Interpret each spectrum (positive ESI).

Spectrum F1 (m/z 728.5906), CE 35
89.0601   1000; 112.9864   447 = C4HO4+; 133.0867   821; 205.0833   517; 241.8306   589; 336.1684   520; 410.7640   526; 500.5192   603 = C35H66N+
Interpretation: Best ion formula, uncertain: C38H82NO11+. Elutes at 284 s.

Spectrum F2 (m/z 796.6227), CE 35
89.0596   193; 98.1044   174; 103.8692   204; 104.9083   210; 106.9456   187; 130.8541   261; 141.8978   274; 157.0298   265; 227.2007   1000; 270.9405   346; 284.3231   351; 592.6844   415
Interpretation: Probably PC 38:2, C46H88NO8P, as [M+H-H2O]+. Elutes at 283 s.

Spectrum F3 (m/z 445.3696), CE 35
71.0855   576 = C5H11+; 83.0493   354 = C5H7O+; 85.1012   385 = C6H13+; 89.0597   678; 99.1101   215; 109.8428   232; 133.0860   312; 137.0605   276 = C8H9O2+; 139.0395   417 = C7H7O3+; 139.0755   1000 = C8H11O2+; 163.0755   292 = C10H11O2+; 181.0499   643; 181.0859   429 = C10H13O3+; 214.9050   252; 419.3518   264 = C27H47O3+ loss of C2H2
Interpretation: The ion is C29H49O3+. This scan alone may not settle the call. Elutes at 278 s.
Possible structures for C29H48O3 [M+H]+ (probability): CC(=CC(=O)c1c(C)c(O)c(C)c(C)c1O)CCCC(C)CCCC(C)CCCC(C)C (0.05); CC(=CCC1=C(C)C(=O)C2(C)OC2(C)C1=O)CCCC(C)CCCC(C)CCCC(C)C (0.03); Cc1c(C)c2c(c(C=O)c1O)CCC(C)(CCCC(C)CCCC(C)CCCC(C)C)O2 (0.03); none of these (0.89)

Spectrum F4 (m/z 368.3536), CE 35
70.0651   1000 = C4H8N+; 123.0660   50; 291.2918   53; 368.3546   55 = C23H46NO2+ precursor
Interpretation: Best ion formula, uncertain: C23H46NO2+. Elutes at 281 s.

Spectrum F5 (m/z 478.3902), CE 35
71.0855   1000 = C5H11+; 78.0319   307; 85.1012   688 = C6H13+; 141.0550   570 = C7H9O3+; 149.0229   410 = C8H5O3+; 333.8322   277; 403.4200   311
Interpretation: Best ion formula, uncertain: C29H52NO4+. Elutes at 281 s.
Possible structures for C29H48O4 [M+NH4]+ (probability): 1-O-decyl 2-O-undecyl benzene-1,2-dicarboxylate, CCCCCCCCCCCOC(=O)c1ccccc1C(=O)OCCCCCCCCCC (0.22); CC(C)CCCCCCCCCCOC(=O)c1ccccc1C(=O)OCCCCCC(C)C (0.05); 1-O-decyl 2-O-(9-methyldecyl) benzene-1,2-dicarboxylate, CCCCCCCCCCOC(=O)c1ccccc1C(=O)OCCCCCCCCC(C)C (0.05); 2-(3,18-dimethylnonadecan-4-yloxycarbonyl)benzoic acid, CCC(C)C(CCCCCCCCCCCCCC(C)C)OC(=O)c1ccccc1C(=O)O (0.05); 2-henicosan-5-yloxycarbonylbenzoic acid, CCCCCCCCCCCCCCCCC(CCCC)OC(=O)c1ccccc1C(=O)O (0.05); none of these (0.58)

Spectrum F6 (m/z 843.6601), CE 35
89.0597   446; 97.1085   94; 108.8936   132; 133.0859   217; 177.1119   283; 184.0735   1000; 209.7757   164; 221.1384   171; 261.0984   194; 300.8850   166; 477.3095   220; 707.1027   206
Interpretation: Low-mass fragments fit 89.0597 C4H9O2+. Often a marker: 89.0597 (polyethylene glycol unit); isomers are possible. The spectrum may be mixed. Elutes at 277 s.

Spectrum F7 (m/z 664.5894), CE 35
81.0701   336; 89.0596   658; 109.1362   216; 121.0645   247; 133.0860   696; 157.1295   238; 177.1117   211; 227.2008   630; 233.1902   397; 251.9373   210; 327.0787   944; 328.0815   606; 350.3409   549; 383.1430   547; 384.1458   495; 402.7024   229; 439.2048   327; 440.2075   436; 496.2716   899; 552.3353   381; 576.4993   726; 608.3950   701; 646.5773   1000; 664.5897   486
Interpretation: Best ion formula, uncertain: C41H78NO5+. The spectrum may be mixed. Elutes at 275 s.

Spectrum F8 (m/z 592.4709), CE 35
86.0964   122 = C5H12N+; 87.0441   128 = C4H7O2+; 89.0597   399; 90.9157   36; 104.1070   862 = C5H14NO+; 123.8797   35; 125.0000   126 = C2H6O4P+; 131.0702   44 = C6H11O3+; 133.0860   243; 177.1122   182; 184.0735   217 = C5H15NO4P+; 221.1384   98; 250.0145   35; 326.2552   46; 499.3081   42; 524.8724   44; 592.4709   1000 = C32H67NO6P+ precursor
Interpretation: Probably LPC O-24:1, C32H66NO6P, as [M+H]+. The spectrum may be mixed. Elutes at 280 s.

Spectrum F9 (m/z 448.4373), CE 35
69.0028   162; 71.0814   167; 71.0855   536 = C5H11+; 85.1011   386 = C6H13+; 89.0598   1000; 133.0859   643; 139.0387   224; 139.0754   272; 177.1122   228; 183.2096   193; 280.2196   186; 321.9459   188; 403.3808   189
Interpretation: [M+NH4]+ of C26H54O4; a weak lead is 2-[2-(2-icosoxyethoxy)ethoxy]ethanol, CCCCCCCCCCCCCCCCCCCCOCCOCCOCCO or something close to it. The spectrum may be mixed. Elutes at 281 s.
Possible structures for C26H54O4 [M+NH4]+ (probability): 2-[2-(2-icosoxyethoxy)ethoxy]ethanol, CCCCCCCCCCCCCCCCCCCCOCCOCCOCCO (0.61); none of these (0.39)

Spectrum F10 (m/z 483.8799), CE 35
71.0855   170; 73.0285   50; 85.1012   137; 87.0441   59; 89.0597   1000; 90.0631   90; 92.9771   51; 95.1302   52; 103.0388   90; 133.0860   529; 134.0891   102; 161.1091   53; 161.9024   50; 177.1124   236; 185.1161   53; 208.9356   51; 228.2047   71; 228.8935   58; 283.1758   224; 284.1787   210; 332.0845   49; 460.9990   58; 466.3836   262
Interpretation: Low-mass fragments fit 103.0388 C4H7O3+, 89.0597 C4H9O2+, 87.0441 C4H7O2+, 85.1012 C6H13+, 73.0285 C3H5O2+, 71.0855 C5H11+. Often a marker: 89.0597 (polyethylene glycol unit); isomers are possible. The spectrum may be mixed. Elutes at 280 s.

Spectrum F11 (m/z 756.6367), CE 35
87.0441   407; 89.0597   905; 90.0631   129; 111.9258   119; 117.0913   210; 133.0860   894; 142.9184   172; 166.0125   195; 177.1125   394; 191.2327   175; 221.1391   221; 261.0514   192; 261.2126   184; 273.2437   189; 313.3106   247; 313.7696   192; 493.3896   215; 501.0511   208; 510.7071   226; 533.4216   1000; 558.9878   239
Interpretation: Best ion formula, uncertain: C44H86NO8+. The spectrum may be mixed. Elutes at 283 s.

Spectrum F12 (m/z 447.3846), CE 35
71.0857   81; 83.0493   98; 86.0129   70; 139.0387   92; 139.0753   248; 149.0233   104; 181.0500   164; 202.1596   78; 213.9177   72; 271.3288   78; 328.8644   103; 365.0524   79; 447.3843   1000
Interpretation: The ion is C29H51O3+. This scan alone may not settle the call. Elutes at 281 s.

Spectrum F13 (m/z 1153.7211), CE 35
252.2687   93 = C17H34N+; 264.2689   1000 = C18H34N+; 274.0927   55 = C11H16NO7+; 282.2795   88 = C18H36NO+; 502.5001   133 = C34H64NO+; 520.5098   437; 682.5643   161; 844.6174   78 = C46H86NO12+; 1135.7068   56 = C57H103N2O20+ loss of H2O
Interpretation: [M+H]+ of C57H104N2O21; a weak lead is GM3 d18:1/16:0, CCCCCCCCCCCCCC=CC(O)C(COC1OC(CO)C(OC2OC(CO)C(O)C(OC3(C(=O)O)CC(O)C(NC(C)=O)C(C(O)C(O)CO)O3)C2O)C(O)C1O)NC(=O)CCCCCCCCCCCCCCC or something close to it. Elutes at 280 s.
Possible structures for C57H104N2O21 [M+H]+ (probability): GM3 d18:1/16:0, CCCCCCCCCCCCCC=CC(O)C(COC1OC(CO)C(OC2OC(CO)C(O)C(OC3(C(=O)O)CC(O)C(NC(C)=O)C(C(O)C(O)CO)O3)C2O)C(O)C1O)NC(=O)CCCCCCCCCCCCCCC (0.58); none of these (0.42)

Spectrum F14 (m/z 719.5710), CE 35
86.0971   86 = C5H12N+; 125.0008   64 = C2H6O4P+; 184.0749   1000 = C12H10NO+; 465.3496   45
Interpretation: Likely formula C39H79N2O7P ([M+H]+, ion C39H80N2O7P+). Elutes at 284 s.

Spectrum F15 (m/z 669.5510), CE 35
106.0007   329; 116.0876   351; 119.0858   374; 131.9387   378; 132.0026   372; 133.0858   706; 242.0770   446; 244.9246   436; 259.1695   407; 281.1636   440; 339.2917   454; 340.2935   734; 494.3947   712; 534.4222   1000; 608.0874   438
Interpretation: The ion is C39H74NO7+. What was isolated is the M+1 isotope of that ion. The spectrum may be mixed. Elutes at 276 s.

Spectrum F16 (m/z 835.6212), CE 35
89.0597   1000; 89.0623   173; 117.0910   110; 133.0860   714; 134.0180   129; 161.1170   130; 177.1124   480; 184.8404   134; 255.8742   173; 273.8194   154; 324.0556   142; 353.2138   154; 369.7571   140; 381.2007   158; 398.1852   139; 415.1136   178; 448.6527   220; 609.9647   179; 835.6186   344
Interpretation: Low-mass fragments fit 161.1170 C8H17O3+, 117.0910 C6H13O2+, 89.0597 C4H9O2+. Often a marker: 89.0597 (polyethylene glycol unit); isomers are possible. The spectrum may be mixed. Elutes at 283 s.

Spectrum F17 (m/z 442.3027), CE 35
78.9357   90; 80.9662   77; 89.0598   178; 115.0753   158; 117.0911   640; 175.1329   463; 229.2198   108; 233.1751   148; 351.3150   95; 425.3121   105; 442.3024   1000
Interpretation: Best ion formula, uncertain: C26H42NaO4+. What was isolated is the M+1 isotope of that ion. The spectrum may be mixed. Elutes at 283 s.

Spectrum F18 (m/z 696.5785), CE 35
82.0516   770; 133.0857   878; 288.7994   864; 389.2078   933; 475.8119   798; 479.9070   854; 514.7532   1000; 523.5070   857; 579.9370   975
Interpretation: Reads as inorganic or metal-containing ion. Elutes at 279 s.

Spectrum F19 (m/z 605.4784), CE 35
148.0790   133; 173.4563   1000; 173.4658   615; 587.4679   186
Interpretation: Best ion formula, uncertain: C37H65O6+. This scan alone may not settle the call. The spectrum may be mixed. Elutes at 277 s.

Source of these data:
Sample origin: Homo sapiens
Mass spectrometer: Obitrap ID-X Tribrid
Sample: clinical group: deceased body donor; method: reversed-phase C18, positive ESI, lipidomics; time: 2-10 days (fresh, pre-placement); decomposition stage: Fresh; material: tibial bone
Data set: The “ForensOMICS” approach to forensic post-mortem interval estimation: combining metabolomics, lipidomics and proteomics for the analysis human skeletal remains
